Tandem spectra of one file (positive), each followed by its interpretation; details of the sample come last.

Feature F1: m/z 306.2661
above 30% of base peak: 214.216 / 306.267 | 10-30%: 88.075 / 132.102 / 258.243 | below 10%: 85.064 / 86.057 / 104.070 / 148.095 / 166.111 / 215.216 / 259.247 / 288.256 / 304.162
Best ion formula, uncertain: C16H36NO4+. A better scan would help confirm this. Retention 196 s.

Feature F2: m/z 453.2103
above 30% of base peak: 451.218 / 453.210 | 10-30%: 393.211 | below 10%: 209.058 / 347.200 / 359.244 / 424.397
Composition C18H38KO10+; not identified further. Another ion of the same compound would help confirm this. Retention 65 s.

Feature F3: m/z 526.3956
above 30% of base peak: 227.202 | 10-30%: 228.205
Likely CCCCCCCCCCCC(=O)OCCOCCOCCOCCOCCOCCOCCO or a close isomer (C26H52O9, [M+NH4]+). Likely class: Fatty Acyls. Confidence 0.73. Retention 275 s.
Structure candidates for C26H52O9 [M+NH4]+, most likely first: 0.73 CCCCCCCCCCCC(=O)OCCOCCOCCOCCOCCOCCOCCO; 0.27 something else
Annotated peaks: 227.202 C14H27O2+

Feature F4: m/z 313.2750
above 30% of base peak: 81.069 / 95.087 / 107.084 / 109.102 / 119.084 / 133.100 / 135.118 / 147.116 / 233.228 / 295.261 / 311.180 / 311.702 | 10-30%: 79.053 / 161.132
Best ion formula, uncertain: C19H37O3+. Another ion of the same compound would help confirm this. Retention 284 s.

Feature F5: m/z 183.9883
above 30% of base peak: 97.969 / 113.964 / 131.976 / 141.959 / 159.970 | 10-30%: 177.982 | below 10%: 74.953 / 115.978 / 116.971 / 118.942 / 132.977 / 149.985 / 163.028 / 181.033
Likely inorganic or metal-containing ion. Confidence 0.80. Retention 42 s.

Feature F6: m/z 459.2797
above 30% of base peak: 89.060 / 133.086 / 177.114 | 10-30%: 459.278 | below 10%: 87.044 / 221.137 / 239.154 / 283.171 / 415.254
[M+H]+ of C20H42O11, probably decaethylene glycol, OCCOCCOCCOCCOCCOCCOCCOCCOCCOCCO. A better scan would help confirm this. Confidence 0.79. Retention 97 s.
Structure candidates for C20H42O11 [M+H]+, most likely first: 0.79 decaethylene glycol, OCCOCCOCCOCCOCCOCCOCCOCCOCCOCCO; 0.21 something else
Annotated peaks: 87.044 C4H7O2+; 89.060 C4H9O2+; 133.086 C6H13O3+; 415.254 C18H39O10+ (loss of C2H4O); 459.278 precursor

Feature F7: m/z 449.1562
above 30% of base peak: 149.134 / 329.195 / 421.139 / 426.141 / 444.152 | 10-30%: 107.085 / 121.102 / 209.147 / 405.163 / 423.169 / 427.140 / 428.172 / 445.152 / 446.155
Composition C19H31KNaO8+; not identified further. Another ion of the same compound would help confirm this. Much of the strong signal is not assigned to this ion. Retention 214 s.

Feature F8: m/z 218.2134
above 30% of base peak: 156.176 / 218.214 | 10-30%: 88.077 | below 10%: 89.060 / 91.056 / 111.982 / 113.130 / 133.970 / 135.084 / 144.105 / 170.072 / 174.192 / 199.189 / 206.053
Best ion formula, uncertain: C12H28NO2+. A better scan would help confirm this. Retention 162 s.

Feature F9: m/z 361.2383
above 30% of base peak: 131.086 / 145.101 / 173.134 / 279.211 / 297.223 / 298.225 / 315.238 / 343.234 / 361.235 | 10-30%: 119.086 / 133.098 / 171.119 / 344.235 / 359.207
Composition C22H33O4+; not identified further. A better scan would help confirm this. Retention 198 s.

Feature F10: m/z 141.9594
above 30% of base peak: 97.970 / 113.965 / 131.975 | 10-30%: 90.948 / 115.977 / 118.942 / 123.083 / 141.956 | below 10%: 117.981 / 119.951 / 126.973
Likely inorganic or metal-containing ion. Confidence 0.80. Retention 115 s.

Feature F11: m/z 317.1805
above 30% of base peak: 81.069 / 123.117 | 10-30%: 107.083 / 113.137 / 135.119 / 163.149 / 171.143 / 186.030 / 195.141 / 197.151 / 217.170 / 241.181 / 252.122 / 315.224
Small ions: 163.149 C12H19+, 123.117 C9H15+. No formula scored well. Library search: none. Retention 207 s.

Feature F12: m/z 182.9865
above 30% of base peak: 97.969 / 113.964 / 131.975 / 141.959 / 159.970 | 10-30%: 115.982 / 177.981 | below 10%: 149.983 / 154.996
Likely inorganic or metal-containing ion. Confidence 0.80. Retention 74 s.

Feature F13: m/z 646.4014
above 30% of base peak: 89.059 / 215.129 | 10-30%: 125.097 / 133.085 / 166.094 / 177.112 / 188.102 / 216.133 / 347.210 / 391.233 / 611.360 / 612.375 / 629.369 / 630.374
Best ion formula, uncertain: C29H60NO14+. Confidence 0.60. Retention 170 s.
Structure candidates for C29H56O14 [M+NH4]+, most likely first: 0.43 C#CCOCCOCCOCCOCCOCCOCCOCCOCCOCCOCCOCCOCCOCCO; 0.57 something else
Annotated peaks: 89.059 C4H9O2+; 125.097 C8H13O+; 177.112 C8H17O4+; 215.129 C11H19O4+; 630.374 C28H56NO14+ (loss of CH4)

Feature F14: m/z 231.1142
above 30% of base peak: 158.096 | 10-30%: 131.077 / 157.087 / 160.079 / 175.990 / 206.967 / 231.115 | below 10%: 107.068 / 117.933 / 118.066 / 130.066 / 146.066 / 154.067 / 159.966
Ion C13H15N2O2+, likely [M+H]+ of C13H14N2O2; structure open. Confidence 0.71. Retention 61 s.
Structure candidates for C13H14N2O2 [M+H]+, most likely first: 0.36 Tetrahydroharman-3-carboxylic acid, CC1NC(C(=O)O)Cc2c1[nH]c1ccccc21; 0.64 something else
Annotated peaks: 118.066 C8H8N+; 130.066 C9H8N+; 158.096 C11H12N+ (loss of C2H3NO2); 231.115 precursor

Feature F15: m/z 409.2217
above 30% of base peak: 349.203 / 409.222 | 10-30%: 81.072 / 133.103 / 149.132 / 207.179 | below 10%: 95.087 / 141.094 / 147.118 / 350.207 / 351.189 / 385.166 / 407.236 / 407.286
Best ion formula, uncertain: C20H34NaO7+. A better scan would help confirm this. Retention 222 s.

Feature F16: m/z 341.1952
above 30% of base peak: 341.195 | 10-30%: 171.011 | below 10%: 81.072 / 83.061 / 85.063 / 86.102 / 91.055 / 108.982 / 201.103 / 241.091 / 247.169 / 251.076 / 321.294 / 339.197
Best ion formula, uncertain: C18H29O6+. This spectrum alone may not be enough to confirm it. Retention 242 s.

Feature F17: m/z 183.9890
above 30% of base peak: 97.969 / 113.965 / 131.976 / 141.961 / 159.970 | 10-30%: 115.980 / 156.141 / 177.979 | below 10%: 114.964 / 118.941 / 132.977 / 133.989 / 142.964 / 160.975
Likely inorganic or metal-containing ion. Confidence 0.80. Retention 93 s.

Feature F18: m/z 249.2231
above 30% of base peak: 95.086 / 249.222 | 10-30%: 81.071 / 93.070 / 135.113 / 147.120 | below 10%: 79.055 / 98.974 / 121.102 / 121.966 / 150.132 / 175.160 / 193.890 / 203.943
Best ion formula, uncertain: C17H29O+. A better scan would help confirm this. Retention 258 s.

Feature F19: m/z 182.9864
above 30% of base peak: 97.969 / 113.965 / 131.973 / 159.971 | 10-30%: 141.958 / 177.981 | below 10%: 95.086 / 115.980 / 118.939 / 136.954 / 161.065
Likely inorganic or metal-containing ion. Confidence 0.80. Retention 43 s.

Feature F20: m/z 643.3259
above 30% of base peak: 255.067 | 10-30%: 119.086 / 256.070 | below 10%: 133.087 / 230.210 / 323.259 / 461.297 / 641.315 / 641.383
Small ions: 133.087 C6H13O3+, 119.086 C9H11+. No formula scored well. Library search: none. Retention 221 s.

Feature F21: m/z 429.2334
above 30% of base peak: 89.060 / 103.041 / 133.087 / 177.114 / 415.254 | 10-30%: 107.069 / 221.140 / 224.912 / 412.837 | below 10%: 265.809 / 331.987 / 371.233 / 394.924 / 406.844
Best ion formula, uncertain: C18H37O11+. Confidence 0.81. Retention 83 s.
Annotated peaks: 89.060 C4H9O2+; 133.087 C6H13O3+; 177.114 C8H17O4+; 221.140 C10H21O5+

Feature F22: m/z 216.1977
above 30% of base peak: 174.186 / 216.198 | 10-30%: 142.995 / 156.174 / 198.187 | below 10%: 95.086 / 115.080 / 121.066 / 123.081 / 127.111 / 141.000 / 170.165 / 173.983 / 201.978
Ion C12H26NO2+, likely [M+H]+ of C12H25NO2; structure open. A better scan would help confirm this. Confidence 0.79. Retention 192 s.
Annotated peaks: 95.086 C7H11+; 156.174 C10H22N+ (loss of C2H4O2); 174.186 C10H24NO+ (loss of C2H2O); 198.187 C12H24NO+ (loss of H2O); 216.198 precursor

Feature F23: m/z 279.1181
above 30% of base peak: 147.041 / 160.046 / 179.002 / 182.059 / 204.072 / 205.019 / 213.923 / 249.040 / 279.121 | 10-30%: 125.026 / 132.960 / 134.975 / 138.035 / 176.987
No formula scored well. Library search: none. Retention 133 s.

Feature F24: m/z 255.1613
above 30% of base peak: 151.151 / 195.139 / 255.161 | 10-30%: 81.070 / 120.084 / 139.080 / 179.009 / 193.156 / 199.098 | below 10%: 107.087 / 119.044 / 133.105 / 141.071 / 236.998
Ion C14H23O4+, likely [M+H]+ of C14H22O4; structure open. A better scan would help confirm this. Confidence 0.80. Retention 190 s.
Annotated peaks: 81.070 C6H9+; 107.087 C8H11+; 141.071 C11H9+; 195.139 C12H19O2+ (loss of C2H4O2); 199.098 C10H15O4+ (loss of C4H8); 255.161 precursor

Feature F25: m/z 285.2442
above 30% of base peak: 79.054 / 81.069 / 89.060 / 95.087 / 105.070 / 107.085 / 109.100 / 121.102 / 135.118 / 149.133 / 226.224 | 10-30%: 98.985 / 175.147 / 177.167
Best ion formula, uncertain: C17H33O3+. Confidence 0.84. Retention 226 s.
Annotated peaks: 79.054 C6H7+; 81.069 C6H9+; 95.087 C7H11+; 105.070 C8H9+; 107.085 C8H11+; 121.102 C9H13+; 135.118 C10H15+; 149.133 C11H17+

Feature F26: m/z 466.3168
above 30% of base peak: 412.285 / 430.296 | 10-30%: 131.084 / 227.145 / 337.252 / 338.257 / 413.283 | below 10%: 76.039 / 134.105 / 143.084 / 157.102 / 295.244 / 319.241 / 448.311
Neutral losses: 2 H2O to 430.296, 3 H2O to 412.285. Small ions: 157.102 C12H13+, 76.039 C2H6NO2+. No formula scored well. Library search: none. Retention 181 s.

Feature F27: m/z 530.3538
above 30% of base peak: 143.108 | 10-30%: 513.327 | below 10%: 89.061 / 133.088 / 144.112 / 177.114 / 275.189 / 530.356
[M+NH4]+ of C24H48O11, probably CCCCCC(=O)OCCOCCOCCOCCOCCOCCOCCOCCOCCO. Confidence 0.70. Retention 178 s.
Structure candidates for C24H48O11 [M+NH4]+, most likely first: 0.70 CCCCCC(=O)OCCOCCOCCOCCOCCOCCOCCOCCOCCO; 0.30 something else
Annotated peaks: 143.108 C8H15O2+; 177.114 C8H17O4+; 513.327 C24H49O11+ (loss of NH3); 530.356 precursor

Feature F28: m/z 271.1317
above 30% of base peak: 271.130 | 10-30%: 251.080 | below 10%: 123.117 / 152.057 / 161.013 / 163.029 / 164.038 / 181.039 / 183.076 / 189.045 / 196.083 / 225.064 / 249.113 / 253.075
Small ions: 123.117 C9H15+. No formula scored well. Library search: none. Retention 136 s.

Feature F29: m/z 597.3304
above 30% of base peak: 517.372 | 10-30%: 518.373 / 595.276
Tentatively CCCCCCCCCCCCOCCOCCOCCOCCOCCOCCOCCOS(=O)(=O)O or a related isomer (C26H54O11S, [M+Na]+). Another ion of the same compound would help confirm this. Confidence 0.60. Retention 227 s.
Annotated peaks: 517.372 C26H54NaO8+ (loss of SO3)

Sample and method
Organism: Homo sapiens
Instrument: maXis
Material: feces (swab extract)
Extract: 90% ethanol-water
Title: AMG Veg 500 09222016
Tags: fecal, American Gut, plant eaters
Accession: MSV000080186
